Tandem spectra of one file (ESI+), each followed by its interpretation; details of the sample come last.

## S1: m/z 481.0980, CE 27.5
{"mz_array": [85.0290,113.0237,135.0439,151.0390,163.0390,169.0132,187.0242,287.0547,303.0489,304.0529,305.0651,306.0685,437.1421], "intensity_array": [0.071,0.031,0.031,0.031,0.172,1.000,0.034,0.032,0.072,0.056,0.726,0.036,0.056], "label": ["C4H5O2+","","","","C9H7O3+","C7H5O5+","","","","","C15H13O7+ (C6H8O6 lost)","",""]}
Annotation?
Tentatively O=C1CC(c2ccc(O)c(O)c2)Oc2cc(OC3OC(C(=O)O)C(O)C(O)C3O)c(O)c(O)c21 or a related isomer (C21H20O13, [M+H]+). Confidence 0.52.

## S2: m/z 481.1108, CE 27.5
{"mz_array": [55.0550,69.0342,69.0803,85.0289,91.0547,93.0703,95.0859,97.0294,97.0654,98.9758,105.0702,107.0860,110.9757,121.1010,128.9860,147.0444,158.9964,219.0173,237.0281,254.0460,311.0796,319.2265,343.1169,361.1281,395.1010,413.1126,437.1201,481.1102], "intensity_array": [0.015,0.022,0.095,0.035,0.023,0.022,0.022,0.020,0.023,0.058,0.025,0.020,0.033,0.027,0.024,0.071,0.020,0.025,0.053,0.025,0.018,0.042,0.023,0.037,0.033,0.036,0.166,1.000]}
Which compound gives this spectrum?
Small ions: 121.1010 C9H13+, 107.0860 C8H11+, 105.0702 C8H9+, 97.0654 C6H9O+, 95.0859 C7H11+, 93.0703 C7H9+, 91.0547 C7H7+, 85.0289 C4H5O2+.

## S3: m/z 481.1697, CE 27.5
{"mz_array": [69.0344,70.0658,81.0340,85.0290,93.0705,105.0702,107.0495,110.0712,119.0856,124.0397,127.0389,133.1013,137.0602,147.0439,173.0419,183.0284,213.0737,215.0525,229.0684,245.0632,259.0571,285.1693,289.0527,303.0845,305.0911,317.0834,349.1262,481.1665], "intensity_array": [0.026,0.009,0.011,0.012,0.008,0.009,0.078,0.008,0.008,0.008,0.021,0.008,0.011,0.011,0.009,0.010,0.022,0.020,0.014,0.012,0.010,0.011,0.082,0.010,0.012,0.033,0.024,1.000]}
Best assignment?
Small ions: 137.0602 C8H9O2+, 133.1013 C10H13+, 127.0389 C6H7O3+, 124.0397 C6H6NO2+, 119.0856 C9H11+, 110.0712 C5H8N3+, 107.0495 C7H7O+, 105.0702 C8H9+, 93.0705 C7H9+, 85.0290 C4H5O2+, 81.0340 C5H5O+.

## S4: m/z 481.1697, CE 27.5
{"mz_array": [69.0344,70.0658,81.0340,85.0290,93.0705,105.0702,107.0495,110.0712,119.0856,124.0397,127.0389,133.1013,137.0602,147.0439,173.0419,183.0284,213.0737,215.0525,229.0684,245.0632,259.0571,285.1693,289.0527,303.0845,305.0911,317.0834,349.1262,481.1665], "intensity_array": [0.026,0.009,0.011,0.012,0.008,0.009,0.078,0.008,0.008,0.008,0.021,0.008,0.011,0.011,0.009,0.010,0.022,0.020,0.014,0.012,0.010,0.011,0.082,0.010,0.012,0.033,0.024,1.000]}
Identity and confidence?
Small ions: 137.0602 C8H9O2+, 133.1013 C10H13+, 127.0389 C6H7O3+, 124.0397 C6H6NO2+, 119.0856 C9H11+, 110.0712 C5H8N3+, 107.0495 C7H7O+, 105.0702 C8H9+, 93.0705 C7H9+, 85.0290 C4H5O2+, 81.0340 C5H5O+.

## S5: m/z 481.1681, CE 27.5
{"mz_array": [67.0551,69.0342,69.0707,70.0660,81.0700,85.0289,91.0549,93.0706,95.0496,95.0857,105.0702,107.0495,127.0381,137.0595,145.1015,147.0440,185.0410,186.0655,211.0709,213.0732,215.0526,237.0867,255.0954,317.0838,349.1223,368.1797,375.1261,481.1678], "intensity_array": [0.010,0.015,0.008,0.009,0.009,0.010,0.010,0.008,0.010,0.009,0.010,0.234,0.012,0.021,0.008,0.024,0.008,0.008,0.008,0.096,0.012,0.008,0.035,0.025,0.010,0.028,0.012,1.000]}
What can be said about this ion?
Small ions: 107.0495 C7H7O+, 69.0342 C4H5O+.

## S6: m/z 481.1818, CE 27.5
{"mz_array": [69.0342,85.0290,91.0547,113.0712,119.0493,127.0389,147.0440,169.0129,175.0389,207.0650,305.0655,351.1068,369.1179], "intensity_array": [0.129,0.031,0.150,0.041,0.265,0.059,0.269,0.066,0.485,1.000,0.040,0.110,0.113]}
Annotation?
Small ions: 127.0389 C6H7O3+, 91.0547 C7H7+. Commonly read as 91.0547 (benzyl or tropylium), though other structures fit.

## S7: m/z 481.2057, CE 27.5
{"mz_array": [55.0550,67.0550,69.0343,69.0706,81.0342,81.0705,85.0290,91.0546,93.0705,95.0860,97.0290,105.0706,107.0861,109.1013,119.0857,133.1012,135.1171,147.1174,175.1481,245.0631,285.1696,287.0359,289.0526,303.0494,304.0528,305.0546,319.2270,481.2058], "intensity_array": [0.041,0.043,0.036,0.032,0.041,0.037,0.083,0.047,0.040,0.071,0.039,0.051,0.040,0.061,0.121,0.126,0.034,0.033,0.078,0.064,0.034,0.051,1.000,0.191,0.126,0.348,0.078,0.465], "label": ["C4H7+","C5H7+","","","C5H5O+","","C4H5O2+","C7H7+","C7H9+","C7H11+","","C8H9+","C8H11+","C8H13+","C9H11+","C10H13+","","","C13H19+","C8H14NaO7+","","","C9H14NaO9+ (C13H20O lost)","","","","C20H31O3+ (C2H3NaO7 lost)","C22H34NaO10+ precursor"]}
Annotation?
C22H34NaO10+; most likely C22H34O10 as [M+Na]+. No structure assigned. Confidence 0.89.

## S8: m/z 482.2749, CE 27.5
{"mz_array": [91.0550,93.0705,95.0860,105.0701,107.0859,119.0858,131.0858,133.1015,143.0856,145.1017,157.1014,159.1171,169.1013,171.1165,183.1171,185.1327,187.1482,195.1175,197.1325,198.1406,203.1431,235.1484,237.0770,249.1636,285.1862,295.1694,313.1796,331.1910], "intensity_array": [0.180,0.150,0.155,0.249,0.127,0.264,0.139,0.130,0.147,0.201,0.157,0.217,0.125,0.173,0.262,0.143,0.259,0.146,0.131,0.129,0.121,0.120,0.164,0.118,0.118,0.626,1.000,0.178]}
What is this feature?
Small ions: 171.1165 C13H15+, 169.1013 C13H13+, 159.1171 C12H15+, 157.1014 C12H13+, 145.1017 C11H13+, 143.0856 C11H11+, 133.1015 C10H13+, 131.0858 C10H11+, 119.0858 C9H11+, 107.0859 C8H11+, 105.0701 C8H9+, 95.0860 C7H11+, 93.0705 C7H9+. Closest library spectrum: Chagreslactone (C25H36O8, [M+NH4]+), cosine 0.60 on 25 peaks; too weak to name it. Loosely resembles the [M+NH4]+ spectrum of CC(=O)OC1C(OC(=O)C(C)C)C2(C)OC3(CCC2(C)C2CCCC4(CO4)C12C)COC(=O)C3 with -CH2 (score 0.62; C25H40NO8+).

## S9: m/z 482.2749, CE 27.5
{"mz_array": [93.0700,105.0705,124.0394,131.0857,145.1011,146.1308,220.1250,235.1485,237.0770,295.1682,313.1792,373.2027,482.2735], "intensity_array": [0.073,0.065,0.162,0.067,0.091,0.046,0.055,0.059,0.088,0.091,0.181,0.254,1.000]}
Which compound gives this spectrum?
Small ions: 145.1011 C11H13+, 131.0857 C10H11+, 124.0394 C6H6NO2+, 105.0705 C8H9+, 93.0700 C7H9+.

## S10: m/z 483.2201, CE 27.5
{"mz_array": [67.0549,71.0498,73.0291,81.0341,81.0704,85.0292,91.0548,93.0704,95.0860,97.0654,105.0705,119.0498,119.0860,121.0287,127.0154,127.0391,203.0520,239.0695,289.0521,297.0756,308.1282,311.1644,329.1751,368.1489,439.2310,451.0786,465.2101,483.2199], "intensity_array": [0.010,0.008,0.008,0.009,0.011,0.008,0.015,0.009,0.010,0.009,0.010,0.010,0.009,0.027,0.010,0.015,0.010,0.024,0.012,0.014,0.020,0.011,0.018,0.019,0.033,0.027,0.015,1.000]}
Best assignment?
Mass differences fit H2O to 465.2101, CO2 to 439.2310. Small ions: 127.0391 C6H7O3+, 119.0860 C9H11+, 105.0705 C8H9+, 97.0654 C6H9O+, 95.0860 C7H11+, 93.0704 C7H9+, 91.0548 C7H7+, 81.0704 C6H9+, 81.0341 C5H5O+. Commonly read as 91.0548 (benzyl or tropylium), though other structures fit.

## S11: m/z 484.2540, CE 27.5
{"mz_array": [67.0551,81.0705,93.0703,95.0859,105.0702,107.0858,119.0857,131.0855,133.1012,145.1011,156.0934,157.1013,159.1168,171.1166,173.1327,181.1015,185.1325,187.1478,207.1169,211.1480,221.1324,236.1560,251.1066,293.1533,311.1644,329.1743,347.1850,389.1956], "intensity_array": [0.079,0.094,0.124,0.131,0.125,0.087,0.107,0.128,0.101,0.126,0.083,0.113,0.187,0.146,0.106,0.089,0.084,0.116,0.089,0.207,0.203,0.178,0.090,0.251,0.081,1.000,0.338,0.474], "label": ["C5H7+","C6H9+","C7H9+","C7H11+","C8H9+","C8H11+","C9H11+","C10H11+","C10H13+","C11H13+","","C12H13+","C12H15+","C13H15+","C13H17+","C14H13+","C14H17+","C14H19+","C16H15+","C16H19+","C17H17+","C18H20+•","C17H15O2+","","","","C20H27O5+ (C4H11NO4 lost)","C22H29O6+ (C2H9NO3 lost)"]}
Best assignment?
C24H38NO9+; most likely C24H34O9 as [M+NH4]+. No structure assigned. Confidence 0.79.

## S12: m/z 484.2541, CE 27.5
{"mz_array": [81.0341,93.0706,105.0703,107.0858,119.0857,127.0390,133.1014,143.0859,145.1011,157.1010,159.1168,170.1090,171.1170,183.1167,185.1323,199.1479,203.1430,207.1172,209.1330,223.1478,269.1540,283.1691,287.1641,301.1796,305.1742,311.1632,329.1740,347.1854], "intensity_array": [0.514,0.287,0.246,0.248,0.526,0.278,0.312,0.261,0.332,0.456,0.357,0.256,0.426,0.302,0.513,0.348,0.635,0.247,0.289,0.427,0.245,0.537,0.290,0.431,0.259,0.362,1.000,0.733], "label": ["C5H5O+","C7H9+","C8H9+","C8H11+","C9H11+","C6H7O3+","C10H13+","C11H11+","C11H13+","C12H13+","C12H15+","C13H14+•","C13H15+","C14H15+","C14H17+","C15H19+","C14H19O+","C16H15+","C16H17+","C17H19+","","","C18H23O3+ (C6H15NO6 lost)","C19H25O3+ (C5H13NO6 lost)","C18H25O4+ (C6H13NO5 lost)","","","C20H27O5+ (C4H11NO4 lost)"]}
Annotation?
Tentative composition C24H38NO9+. Confidence 0.82.

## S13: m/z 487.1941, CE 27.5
{"mz_array": [69.0342,73.0290,81.0341,81.0705,85.0287,89.0601,91.0548,98.9762,119.0494,124.0396,133.0285,133.0859,137.0601,140.0341,147.0441,149.0590,165.0552,175.0394,177.0550,183.0298,201.0553,233.0606,249.0283,291.0408,325.1070,349.0523,469.1516,487.1941], "intensity_array": [0.017,0.017,0.021,0.013,0.013,0.039,0.015,0.014,0.017,0.019,0.085,0.020,0.021,0.014,0.018,0.016,0.016,0.026,0.019,0.016,0.014,0.011,0.017,0.012,0.062,0.075,0.013,1.000], "label": ["C4H5O+","C3H5O2+","C5H5O+","C6H9+","C4H5O2+","C4H9O2+","C7H7+","","C8H7O+","","C8H5O2+","C6H13O3+","C8H9O2+","","C9H7O2+","C9H9O2+","C9H9O3+","C10H7O3+","C10H9O3+","C8H7O5+","C12H9O3+","C16H9O2+","","","","C14H14NaO9+ (C10H18 lost)","","C24H32NaO9+ precursor"]}
Which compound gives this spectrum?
Tentative composition C24H32NaO9+. Confidence 0.81.

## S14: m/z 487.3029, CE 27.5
{"mz_array": [55.0549,69.0709,79.0549,81.0705,91.0548,93.0704,95.0863,105.0704,106.0290,107.0858,109.1018,118.1232,119.0859,124.0395,125.0419,127.0159,131.0858,145.1013,159.1177,189.1155,267.7448,290.7857,409.2583,427.2823,453.1930,470.2922,471.2086,487.3030], "intensity_array": [0.014,0.012,0.020,0.027,0.019,0.040,0.035,0.048,0.026,0.031,0.022,0.013,0.027,0.249,0.012,0.039,0.021,0.022,0.017,0.014,0.012,0.013,0.030,0.170,0.028,0.016,0.015,1.000], "label": ["C4H7+","C5H9+","C6H7+","C6H9+","C7H7+","C7H9+","C7H11+","C8H9+","","C8H11+","C8H13+","","C9H11+","","","C7H4NaO+","C10H11+","C11H13+","C12H15+","","","","C23H37O6+ (C4H7Na lost)","C25H40NaO4+ (C2H4O2 lost)","","","","C27H44NaO6+ precursor"]}
Annotation?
Tentative composition C27H44NaO6+. Confidence 0.63.

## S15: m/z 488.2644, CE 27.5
{"mz_array": [81.0341,81.0705,91.0546,95.0859,105.0702,107.0859,117.0700,119.0857,121.1012,124.0394,127.0391,131.0857,133.1012,143.0854,145.1011,147.1168,157.1011,158.1094,159.1168,172.1243,173.1324,187.1480,188.1515,205.1585,211.1480,313.1787,331.1901,332.1936], "intensity_array": [0.099,0.039,0.037,0.051,0.080,0.049,0.031,0.133,0.032,0.119,0.056,0.066,0.069,0.035,0.487,0.138,0.059,0.037,0.101,0.065,0.037,1.000,0.033,0.053,0.036,0.085,0.709,0.031], "label": ["C5H5O+","","","C7H11+","C8H9+","C8H11+","","C9H11+","","","C6H7O3+","C10H11+","C10H13+","","C11H13+","C11H15+","C12H13+","","C12H15+","","","C14H19+","","C14H21O+","","","C20H27O4+ (C7H11NO3 lost)",""]}
What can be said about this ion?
Tentative composition C27H38NO7+. Confidence 0.64.
Structure candidates for C27H34O7 [M+NH4]+, most likely first: 0.06 C=C1CCC2C(C)(CO)C(O)CCC2(C)C1CC=C1C(=O)OCC1OC(=O)c1ccccc1O | 0.05 Scuterivulactone D, CC1(O)CC(OC(=O)c2ccccc2)C2(C)C(CCC(O)C2(C)O)C1(C)C=CC1=CC(=O)OC1 | 0.89 other

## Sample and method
Source given for the study: Scutellaria barbata
MS platform: Q Exactive
Data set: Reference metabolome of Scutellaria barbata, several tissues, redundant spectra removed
